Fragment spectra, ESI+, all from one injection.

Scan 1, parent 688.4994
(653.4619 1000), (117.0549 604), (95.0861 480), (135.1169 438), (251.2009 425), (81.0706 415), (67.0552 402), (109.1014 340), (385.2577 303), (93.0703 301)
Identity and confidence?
Ion formula probably C37H70NO10+. Energy setting: 27.5.
Peak formulas, by exact mass: m/z 67.0552 C5H7+ | m/z 81.0706 C6H9+ | m/z 93.0703 C7H9+ | m/z 95.0861 C7H11+ | m/z 109.1014 C8H13+ | m/z 117.0549 C5H9O3+ | m/z 135.1169 C10H15+ | m/z 251.2009 C16H27O2+ | m/z 385.2577 C21H37O6+ | m/z 653.4619 C37H65O9+

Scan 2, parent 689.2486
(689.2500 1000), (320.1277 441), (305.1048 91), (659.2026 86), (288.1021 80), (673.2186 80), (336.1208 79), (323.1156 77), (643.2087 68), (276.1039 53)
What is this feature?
Losses from the precursor: C2H6O to 643.2087. Energy setting: 27.5.

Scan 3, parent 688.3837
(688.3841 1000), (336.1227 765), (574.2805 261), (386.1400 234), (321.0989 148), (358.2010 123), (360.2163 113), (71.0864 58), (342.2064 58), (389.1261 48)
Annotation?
Tentative formulas, best first: C41H54NO8+ (score 0.35, explains 91%). Energy setting: 27.5.

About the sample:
Organism listed for the study: Coptis chinensis
Instrument: Q Exactive
Title: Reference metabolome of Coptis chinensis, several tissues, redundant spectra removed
